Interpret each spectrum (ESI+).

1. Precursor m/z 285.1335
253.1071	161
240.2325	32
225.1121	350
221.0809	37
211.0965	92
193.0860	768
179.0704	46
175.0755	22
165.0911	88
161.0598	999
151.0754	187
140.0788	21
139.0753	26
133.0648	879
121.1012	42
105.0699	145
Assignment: C14H21O6+; most likely C14H20O6 as [M+H]+. No structure assigned. tR 510 s.
Fragment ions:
  m/z 253.1071 C13H17O5+ (CH4O lost)
  m/z 225.1121 C12H17O4+ (C2H4O2 lost)
  m/z 211.0965 C11H15O4+ (C3H6O2 lost)
  m/z 193.0860 C11H13O3+ (C3H8O3 lost)
  m/z 179.0704 C10H11O3+ (C4H10O3 lost)
  m/z 165.0911 C10H13O2+ (C4H8O4 lost)
  m/z 151.0754 C9H11O2+ (C5H10O4 lost)
  m/z 133.0648 C9H9O+ (C5H12O5 lost)
  m/z 121.1012 C9H13+ (C5H8O6 lost)
  m/z 105.0699 C8H9+ (C6H12O6 lost)

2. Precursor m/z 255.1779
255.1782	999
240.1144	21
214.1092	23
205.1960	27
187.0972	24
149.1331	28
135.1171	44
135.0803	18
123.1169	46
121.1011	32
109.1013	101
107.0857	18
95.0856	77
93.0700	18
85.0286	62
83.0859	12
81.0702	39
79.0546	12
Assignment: Best ion formula, uncertain: C15H27OS+. A better scan would help confirm this. tR 729 s.
Fragment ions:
  m/z 255.1782 precursor
  m/z 205.1960 C15H25+ (H2OS lost)
  m/z 149.1331 C11H17+ (C4H10OS lost)
  m/z 135.1171 C10H15+ (C5H12OS lost)
  m/z 135.0803 C9H11O+ (C6H16S lost)
  m/z 123.1169 C9H15+ (C6H12OS lost)
  m/z 121.1011 C9H13+ (C6H14OS lost)
  m/z 109.1013 C8H13+ (C7H14OS lost)
  m/z 107.0857 C8H11+ (C7H16OS lost)
  m/z 95.0856 C7H11+ (C8H16OS lost)
  m/z 93.0700 C7H9+ (C8H18OS lost)
  m/z 83.0859 C6H11+ (C9H16OS lost)
  m/z 81.0702 C6H9+ (C9H18OS lost)
  m/z 79.0546 C6H7+ (C9H20OS lost)

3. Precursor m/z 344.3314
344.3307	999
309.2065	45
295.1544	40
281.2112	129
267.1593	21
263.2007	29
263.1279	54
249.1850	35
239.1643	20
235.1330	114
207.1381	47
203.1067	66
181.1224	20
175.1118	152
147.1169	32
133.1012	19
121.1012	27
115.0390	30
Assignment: By mass alone: 147.1169 C11H15+, 133.1012 C10H13+, 121.1012 C9H13+, 115.0390 C5H7O3+. No confident formula. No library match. tR 590 s.

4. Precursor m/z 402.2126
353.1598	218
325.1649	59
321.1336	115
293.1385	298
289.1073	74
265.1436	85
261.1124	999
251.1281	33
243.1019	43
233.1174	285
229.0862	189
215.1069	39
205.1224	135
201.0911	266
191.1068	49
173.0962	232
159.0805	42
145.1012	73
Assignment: C19H32NO8+; most likely C19H28O8 as [M+NH4]+. No structure assigned. Some main peaks are unassigned, so the spectrum may be mixed. tR 582 s.

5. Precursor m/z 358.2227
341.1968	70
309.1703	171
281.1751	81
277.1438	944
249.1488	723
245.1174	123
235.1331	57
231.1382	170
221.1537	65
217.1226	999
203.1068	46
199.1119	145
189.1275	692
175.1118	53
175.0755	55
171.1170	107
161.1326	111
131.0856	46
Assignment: C18H32NO6+; most likely C18H28O6 as [M+NH4]+. No structure assigned. tR 611 s.
Fragment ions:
  m/z 341.1968 C18H29O6+ (NH3 lost)
  m/z 309.1703 C17H25O5+ (CH7NO lost)
  m/z 281.1751 C16H25O4+ (C2H7NO2 lost)
  m/z 277.1438 C16H21O4+ (C2H11NO2 lost)
  m/z 249.1488 C15H21O3+ (C3H11NO3 lost)
  m/z 245.1174 C15H17O3+ (C3H15NO3 lost)
  m/z 231.1382 C15H19O2+ (C3H13NO4 lost)
  m/z 221.1537 C14H21O2+ (C4H11NO4 lost)
  m/z 189.1275 C13H17O+ (C5H15NO5 lost)
  m/z 175.1118 C12H15O+ (C6H17NO5 lost)
  m/z 175.0755 C11H11O2+ (C7H21NO4 lost)
  m/z 171.1170 C13H15+ (C5H17NO6 lost)
  m/z 161.1326 C12H17+ (C6H15NO6 lost)
  m/z 131.0856 C10H11+

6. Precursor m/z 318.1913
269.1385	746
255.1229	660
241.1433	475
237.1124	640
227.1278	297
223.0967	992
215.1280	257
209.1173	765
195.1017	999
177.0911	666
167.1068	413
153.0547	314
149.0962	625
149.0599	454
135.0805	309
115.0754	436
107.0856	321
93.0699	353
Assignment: C15H28NO6+; most likely C15H24O6 as [M+NH4]+. No structure assigned. tR 587 s.
Fragment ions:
  m/z 269.1385 C14H21O5+ (CH7NO lost)
  m/z 255.1229 C13H19O5+ (C2H9NO lost)
  m/z 241.1433 C13H21O4+ (C2H7NO2 lost)
  m/z 237.1124 C13H17O4+ (C2H11NO2 lost)
  m/z 227.1278 C12H19O4+ (C3H9NO2 lost)
  m/z 223.0967 C12H15O4+ (C3H13NO2 lost)
  m/z 215.1280 C11H19O4+ (C4H9NO2 lost)
  m/z 209.1173 C12H17O3+ (C3H11NO3 lost)
  m/z 167.1068 C10H15O2+ (C5H13NO4 lost)
  m/z 153.0547 C8H9O3+ (C7H19NO3 lost)
  m/z 149.0962 C10H13O+ (C5H15NO5 lost)
  m/z 149.0599 C9H9O2+ (C6H19NO4 lost)
  m/z 135.0805 C9H11O+ (C6H17NO5 lost)
  m/z 115.0754 C6H11O2+
  m/z 107.0856 C8H11+
  m/z 93.0699 C7H9+

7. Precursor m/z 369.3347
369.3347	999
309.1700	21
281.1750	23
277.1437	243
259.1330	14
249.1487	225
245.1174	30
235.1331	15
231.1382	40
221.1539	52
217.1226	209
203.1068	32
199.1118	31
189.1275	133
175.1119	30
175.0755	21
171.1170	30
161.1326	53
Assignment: By mass alone: 161.1326 C12H17+. No confident formula. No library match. tR 603 s.

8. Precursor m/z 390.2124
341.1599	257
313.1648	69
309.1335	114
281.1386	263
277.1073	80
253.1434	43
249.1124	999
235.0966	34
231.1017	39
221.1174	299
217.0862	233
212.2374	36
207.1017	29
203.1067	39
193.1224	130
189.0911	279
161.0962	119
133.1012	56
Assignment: Best ion formula, uncertain: C18H32NO8+. Some main peaks are unassigned, so the spectrum may be mixed. tR 567 s.

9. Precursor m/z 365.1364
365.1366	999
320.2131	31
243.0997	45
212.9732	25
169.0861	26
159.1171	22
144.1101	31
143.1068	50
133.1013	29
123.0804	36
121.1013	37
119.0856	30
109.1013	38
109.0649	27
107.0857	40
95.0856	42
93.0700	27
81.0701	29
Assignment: C20H22NaO5+; most likely C20H22O5 as [M+Na]+. No structure assigned. tR 632 s.
Fragment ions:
  m/z 365.1366 precursor
  m/z 243.0997 C13H16NaO3+ (C7H6O2 lost)
  m/z 169.0861 C9H13O3+ (C11H9NaO2 lost)
  m/z 159.1171 C12H15+
  m/z 143.1068 C8H15O2+
  m/z 133.1013 C10H13+
  m/z 123.0804 C8H11O+
  m/z 121.1013 C9H13+
  m/z 119.0856 C9H11+
  m/z 109.1013 C8H13+
  m/z 109.0649 C7H9O+
  m/z 107.0857 C8H11+
  m/z 95.0856 C7H11+
  m/z 93.0700 C7H9+
  m/z 81.0701 C6H9+

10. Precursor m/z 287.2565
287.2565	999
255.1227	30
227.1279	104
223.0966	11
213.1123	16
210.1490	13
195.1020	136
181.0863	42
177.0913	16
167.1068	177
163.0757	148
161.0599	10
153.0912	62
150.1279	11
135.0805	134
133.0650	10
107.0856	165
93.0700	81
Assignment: Best ion formula, uncertain: C20H32N+. The selected precursor is its M+1 isotope peak. tR 531 s.

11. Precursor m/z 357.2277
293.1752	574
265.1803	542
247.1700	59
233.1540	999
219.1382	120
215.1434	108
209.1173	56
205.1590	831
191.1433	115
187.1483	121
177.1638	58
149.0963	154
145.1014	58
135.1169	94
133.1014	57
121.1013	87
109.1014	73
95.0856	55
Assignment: C19H33O6+; most likely C19H32O6 as [M+H]+. No structure assigned. Likely class: Fatty Acyls. tR 626 s.
Fragment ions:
  m/z 293.1752 C17H25O4+ (C2H8O2 lost)
  m/z 265.1803 C16H25O3+ (C3H8O3 lost)
  m/z 247.1700 C16H23O2+ (C3H10O4 lost)
  m/z 209.1173 C12H17O3+ (C7H16O3 lost)
  m/z 205.1590 C14H21O+ (C5H12O5 lost)
  m/z 191.1433 C13H19O+ (C6H14O5 lost)
  m/z 187.1483 C14H19+ (C5H14O6 lost)
  m/z 177.1638 C13H21+ (C6H12O6 lost)
  m/z 149.0963 C10H13O+
  m/z 145.1014 C11H13+
  m/z 135.1169 C10H15+
  m/z 133.1014 C10H13+
  m/z 121.1013 C9H13+
  m/z 109.1014 C8H13+
  m/z 95.0856 C7H11+

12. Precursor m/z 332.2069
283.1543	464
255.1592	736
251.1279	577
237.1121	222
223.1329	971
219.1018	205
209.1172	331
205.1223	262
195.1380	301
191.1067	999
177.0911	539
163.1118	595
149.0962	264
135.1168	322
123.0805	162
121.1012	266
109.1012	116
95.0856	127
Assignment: C16H30NO6+; most likely C16H26O6 as [M+NH4]+. No structure assigned. tR 594 s.
Fragment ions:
  m/z 283.1543 C15H23O5+ (CH7NO lost)
  m/z 255.1592 C14H23O4+ (C2H7NO2 lost)
  m/z 251.1279 C14H19O4+ (C2H11NO2 lost)
  m/z 237.1121 C13H17O4+ (C3H13NO2 lost)
  m/z 223.1329 C13H19O3+ (C3H11NO3 lost)
  m/z 219.1018 C13H15O3+ (C3H15NO3 lost)
  m/z 205.1223 C13H17O2+ (C3H13NO4 lost)
  m/z 195.1380 C12H19O2+ (C4H11NO4 lost)
  m/z 177.0911 C11H13O2+ (C5H17NO4 lost)
  m/z 163.1118 C11H15O+ (C5H15NO5 lost)
  m/z 149.0962 C10H13O+ (C6H17NO5 lost)
  m/z 135.1168 C10H15+ (C6H15NO6 lost)
  m/z 123.0805 C8H11O+
  m/z 121.1012 C9H13+
  m/z 109.1012 C8H13+
  m/z 95.0856 C7H11+

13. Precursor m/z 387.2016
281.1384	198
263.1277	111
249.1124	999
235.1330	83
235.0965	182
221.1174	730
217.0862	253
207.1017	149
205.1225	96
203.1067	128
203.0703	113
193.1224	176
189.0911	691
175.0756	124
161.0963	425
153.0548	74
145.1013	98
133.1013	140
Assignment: C19H31O8+; most likely C19H30O8 as [M+H]+. No structure assigned. tR 593 s.
Fragment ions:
  m/z 281.1384 C15H21O5+ (C4H10O3 lost)
  m/z 235.1330 C14H19O3+ (C5H12O5 lost)
  m/z 221.1174 C13H17O3+ (C6H14O5 lost)
  m/z 207.1017 C12H15O3+ (C7H16O5 lost)
  m/z 205.1225 C13H17O2+ (C6H14O6 lost)
  m/z 203.1067 C13H15O2+ (C6H16O6 lost)
  m/z 203.0703 C12H11O3+ (C7H20O5 lost)
  m/z 193.1224 C12H17O2+ (C7H14O6 lost)
  m/z 189.0911 C12H13O2+ (C7H18O6 lost)
  m/z 175.0756 C11H11O2+
  m/z 161.0963 C11H13O+
  m/z 153.0548 C8H9O3+
  m/z 145.1013 C11H13+
  m/z 133.1013 C10H13+

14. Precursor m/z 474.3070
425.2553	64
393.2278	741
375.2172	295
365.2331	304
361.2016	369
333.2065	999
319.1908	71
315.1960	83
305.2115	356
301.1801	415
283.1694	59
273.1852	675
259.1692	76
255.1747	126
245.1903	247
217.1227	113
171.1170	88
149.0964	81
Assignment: C24H44NO8+; most likely C24H40O8 as [M+NH4]+. No structure assigned. tR 637 s.

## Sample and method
Source given for the study: environmental samples
MS platform: Q Exactive
Study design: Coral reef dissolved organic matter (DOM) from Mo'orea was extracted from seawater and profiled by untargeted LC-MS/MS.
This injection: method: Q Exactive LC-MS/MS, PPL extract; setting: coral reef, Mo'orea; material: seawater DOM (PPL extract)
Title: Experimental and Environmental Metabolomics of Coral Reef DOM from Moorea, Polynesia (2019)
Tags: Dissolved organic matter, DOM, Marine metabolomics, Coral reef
